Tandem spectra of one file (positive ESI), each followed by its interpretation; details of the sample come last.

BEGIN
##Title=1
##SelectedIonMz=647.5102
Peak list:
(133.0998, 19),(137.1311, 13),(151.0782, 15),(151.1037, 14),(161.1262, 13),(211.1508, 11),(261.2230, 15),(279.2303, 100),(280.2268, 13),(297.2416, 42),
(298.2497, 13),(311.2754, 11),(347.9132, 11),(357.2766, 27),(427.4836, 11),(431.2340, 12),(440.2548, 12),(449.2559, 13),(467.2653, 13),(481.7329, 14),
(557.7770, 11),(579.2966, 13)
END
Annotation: Ion formula probably C36H71O9+. A better scan would help confirm this. Some main peaks are unassigned, so the spectrum may be mixed. Retention 8.2 min.

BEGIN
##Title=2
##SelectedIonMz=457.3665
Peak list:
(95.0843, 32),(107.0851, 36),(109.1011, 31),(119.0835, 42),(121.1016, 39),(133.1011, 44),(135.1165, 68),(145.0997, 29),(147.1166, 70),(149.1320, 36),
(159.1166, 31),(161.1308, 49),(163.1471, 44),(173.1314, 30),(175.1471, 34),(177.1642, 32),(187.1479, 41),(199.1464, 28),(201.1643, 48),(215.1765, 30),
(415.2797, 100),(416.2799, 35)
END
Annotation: Composition C30H49O3+; not identified further. Retention 8.2 min.
Fragment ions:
201.1643 C15H21+
199.1464 C15H19+
187.1479 C14H19+
177.1642 C13H21+
175.1471 C13H19+
173.1314 C13H17+
163.1471 C12H19+
161.1308 C12H17+
159.1166 C12H15+
149.1320 C11H17+
147.1166 C11H15+
145.0997 C11H13+
135.1165 C10H15+
133.1011 C10H13+
121.1016 C9H13+
109.1011 C8H13+
107.0851 C8H11+
95.0843 C7H11+

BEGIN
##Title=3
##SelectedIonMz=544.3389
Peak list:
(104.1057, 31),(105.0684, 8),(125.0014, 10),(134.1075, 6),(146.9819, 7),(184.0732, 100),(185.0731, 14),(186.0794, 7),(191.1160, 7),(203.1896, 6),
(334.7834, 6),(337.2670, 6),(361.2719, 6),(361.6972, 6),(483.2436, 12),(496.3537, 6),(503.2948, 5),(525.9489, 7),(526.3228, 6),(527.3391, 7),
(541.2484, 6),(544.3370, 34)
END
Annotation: C28H51NO7P+; most likely C28H50NO7P as [M+H]+. No structure assigned. Likely class: Glycerophospholipids. Retention 8.5 min.
Fragment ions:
544.3370 precursor
526.3228 C28H49NO6P+
361.2719 C23H37O3+
184.0732 C5H15NO4P+
105.0684 C8H9+
104.1057 C5H14NO+

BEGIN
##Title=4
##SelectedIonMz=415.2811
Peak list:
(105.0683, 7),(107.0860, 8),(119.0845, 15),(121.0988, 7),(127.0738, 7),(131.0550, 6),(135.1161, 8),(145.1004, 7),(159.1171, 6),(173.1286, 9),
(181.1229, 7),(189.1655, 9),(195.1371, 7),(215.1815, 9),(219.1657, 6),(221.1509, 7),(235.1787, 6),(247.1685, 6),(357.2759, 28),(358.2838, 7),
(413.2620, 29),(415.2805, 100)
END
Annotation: Composition C24H40NaO4+; not identified further. Retention 7.8 min.
Fragment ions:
415.2805 precursor
247.1685 C16H23O2+
195.1371 C12H19O2+
159.1171 C12H15+
145.1004 C11H13+
135.1161 C10H15+
127.0738 C7H11O2+
119.0845 C9H11+
107.0860 C8H11+
105.0683 C8H9+

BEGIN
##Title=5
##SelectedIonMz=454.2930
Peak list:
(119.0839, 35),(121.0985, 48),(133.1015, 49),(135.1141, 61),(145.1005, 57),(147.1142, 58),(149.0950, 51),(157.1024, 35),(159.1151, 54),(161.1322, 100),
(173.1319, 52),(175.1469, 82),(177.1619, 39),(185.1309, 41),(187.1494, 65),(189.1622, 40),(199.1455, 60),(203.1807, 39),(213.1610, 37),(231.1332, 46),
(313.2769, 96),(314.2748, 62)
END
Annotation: Tentatively the lipid LPE 16:0 (C21H44NO7P, [M+H]+). Retention 8.6 min.
Fragment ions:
213.1610 C16H21+
199.1455 C15H19+
189.1622 C14H21+
185.1309 C14H17+
177.1619 C13H21+
175.1469 C13H19+
173.1319 C13H17+
161.1322 C12H17+
159.1151 C12H15+
149.0950 C10H13O+
145.1005 C11H13+
133.1015 C10H13+
119.0839 C9H11+

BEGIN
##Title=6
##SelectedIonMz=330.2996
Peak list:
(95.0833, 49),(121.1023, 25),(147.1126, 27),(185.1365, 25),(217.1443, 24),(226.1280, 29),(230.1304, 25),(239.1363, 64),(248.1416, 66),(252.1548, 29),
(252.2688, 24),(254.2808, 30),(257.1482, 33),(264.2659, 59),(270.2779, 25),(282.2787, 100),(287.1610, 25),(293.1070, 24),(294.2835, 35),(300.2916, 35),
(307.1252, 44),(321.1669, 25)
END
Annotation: Ion formula probably C19H40NO3+. Some main peaks are unassigned, so the spectrum may be mixed. Retention 8.4 min.

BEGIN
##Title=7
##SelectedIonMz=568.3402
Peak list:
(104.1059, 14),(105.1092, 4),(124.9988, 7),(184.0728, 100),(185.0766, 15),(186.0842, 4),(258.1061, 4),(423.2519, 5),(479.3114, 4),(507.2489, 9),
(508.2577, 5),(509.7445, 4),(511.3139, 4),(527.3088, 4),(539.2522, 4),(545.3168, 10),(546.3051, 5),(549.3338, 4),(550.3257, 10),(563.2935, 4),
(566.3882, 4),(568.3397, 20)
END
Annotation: Probably LPC 22:6, C30H50NO7P, as [M+H]+. Retention 8.5 min.
Fragment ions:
568.3397 precursor
550.3257 C30H49NO6P+
527.3088 C28H48O7P+
479.3114 C24H48O7P+
423.2519 C27H35O4+
184.0728 C5H15NO4P+
124.9988 C2H6O4P+
104.1059 C5H14NO+

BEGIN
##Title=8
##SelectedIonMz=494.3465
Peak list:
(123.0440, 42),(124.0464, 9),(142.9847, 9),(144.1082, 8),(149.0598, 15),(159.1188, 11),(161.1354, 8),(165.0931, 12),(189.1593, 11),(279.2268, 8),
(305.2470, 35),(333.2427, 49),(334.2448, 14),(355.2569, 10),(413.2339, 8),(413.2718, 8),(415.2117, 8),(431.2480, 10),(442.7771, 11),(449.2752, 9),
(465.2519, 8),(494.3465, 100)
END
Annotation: Ion formula probably C28H48NO6+. Retention 7.5 min.

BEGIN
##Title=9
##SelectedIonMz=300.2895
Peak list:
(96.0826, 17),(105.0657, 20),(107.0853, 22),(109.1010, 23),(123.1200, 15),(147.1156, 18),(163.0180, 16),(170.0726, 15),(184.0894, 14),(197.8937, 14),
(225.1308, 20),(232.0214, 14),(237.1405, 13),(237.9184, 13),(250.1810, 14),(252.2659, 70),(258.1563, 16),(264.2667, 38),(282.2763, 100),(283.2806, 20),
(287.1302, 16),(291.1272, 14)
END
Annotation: Composition C18H38NO2+; not identified further. Some main peaks are unassigned, so the spectrum may be mixed. Retention 8.2 min.

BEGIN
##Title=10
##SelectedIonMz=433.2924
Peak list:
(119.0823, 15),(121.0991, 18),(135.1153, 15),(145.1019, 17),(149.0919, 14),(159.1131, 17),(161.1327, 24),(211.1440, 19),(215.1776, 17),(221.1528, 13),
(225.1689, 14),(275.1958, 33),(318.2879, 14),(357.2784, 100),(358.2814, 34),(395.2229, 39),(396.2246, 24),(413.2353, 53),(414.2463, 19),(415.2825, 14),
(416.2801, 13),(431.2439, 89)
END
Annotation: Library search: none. Formula: undetermined. Losses from the precursor: H2O to 415.2825. Fragments with one fitting formula: 161.1327 C12H17+. Retention 8.2 min.

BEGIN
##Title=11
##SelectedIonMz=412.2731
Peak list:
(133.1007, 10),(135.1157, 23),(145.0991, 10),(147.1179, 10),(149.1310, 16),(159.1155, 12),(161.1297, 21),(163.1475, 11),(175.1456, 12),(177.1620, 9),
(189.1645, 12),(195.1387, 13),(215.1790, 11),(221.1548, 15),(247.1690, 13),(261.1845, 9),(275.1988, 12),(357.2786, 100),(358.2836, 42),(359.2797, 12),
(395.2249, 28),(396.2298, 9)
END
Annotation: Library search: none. Formula: undetermined. Fragments with one fitting formula: 163.1475 C12H19+, 159.1155 C12H15+, 135.1157 C10H15+, 133.1007 C10H13+. Retention 8.0 min.

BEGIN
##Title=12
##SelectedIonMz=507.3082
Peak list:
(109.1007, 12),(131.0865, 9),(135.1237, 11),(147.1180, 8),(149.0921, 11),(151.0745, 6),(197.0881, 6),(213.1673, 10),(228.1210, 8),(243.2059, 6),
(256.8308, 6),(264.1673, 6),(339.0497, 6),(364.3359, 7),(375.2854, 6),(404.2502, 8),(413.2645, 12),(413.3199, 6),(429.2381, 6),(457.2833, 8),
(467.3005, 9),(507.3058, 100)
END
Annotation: Composition C30H44NaO5+; not identified further. This ion alone may not settle the call. Retention 7.7 min.

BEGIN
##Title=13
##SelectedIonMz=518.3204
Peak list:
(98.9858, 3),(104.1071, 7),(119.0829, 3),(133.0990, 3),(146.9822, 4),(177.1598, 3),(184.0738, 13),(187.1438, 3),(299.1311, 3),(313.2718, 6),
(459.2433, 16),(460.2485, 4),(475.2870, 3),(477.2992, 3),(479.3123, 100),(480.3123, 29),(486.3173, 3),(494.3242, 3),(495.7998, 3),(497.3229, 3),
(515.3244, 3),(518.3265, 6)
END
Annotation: Probably LPC 16:0, C24H50NO7P, as [M+Na]+. Retention 8.6 min.
Fragment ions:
479.3123 C24H48O7P+
459.2433 C21H41NaO7P+
313.2718 C19H37O3+
104.1071 C5H14NO+

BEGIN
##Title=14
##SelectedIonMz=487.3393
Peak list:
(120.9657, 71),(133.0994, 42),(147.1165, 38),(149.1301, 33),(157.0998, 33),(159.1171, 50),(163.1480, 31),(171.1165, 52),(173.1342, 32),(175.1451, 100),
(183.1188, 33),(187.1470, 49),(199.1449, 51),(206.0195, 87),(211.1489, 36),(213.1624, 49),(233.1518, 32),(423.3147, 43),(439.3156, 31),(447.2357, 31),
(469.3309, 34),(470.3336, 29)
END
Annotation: Composition C30H47O5+; not identified further. Retention 7.6 min.
Fragment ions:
470.3336 C30H46O4+•
469.3309 C30H45O4+
439.3156 C29H43O3+
233.1518 C15H21O2+
213.1624 C16H21+
206.0195 C10H6O5+•
187.1470 C14H19+
171.1165 C13H15+
163.1480 C12H19+
159.1171 C12H15+
157.0998 C12H13+
147.1165 C11H15+
133.0994 C10H13+

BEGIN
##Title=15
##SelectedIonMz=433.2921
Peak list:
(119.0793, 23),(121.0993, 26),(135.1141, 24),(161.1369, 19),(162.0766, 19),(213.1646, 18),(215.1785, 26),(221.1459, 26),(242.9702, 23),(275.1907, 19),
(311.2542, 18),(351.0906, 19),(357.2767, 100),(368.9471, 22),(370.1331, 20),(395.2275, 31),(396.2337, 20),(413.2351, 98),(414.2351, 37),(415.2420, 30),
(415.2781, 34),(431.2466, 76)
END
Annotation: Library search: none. Formula: undetermined. Losses from the precursor: H2O to 415.2781. Retention 8.3 min.

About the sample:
Species: Mus musculus
MS platform: maXis
Preparation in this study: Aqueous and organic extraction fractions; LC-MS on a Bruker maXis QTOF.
Material: stool
Extract: aqueous
Title: Mouse dataset
Repository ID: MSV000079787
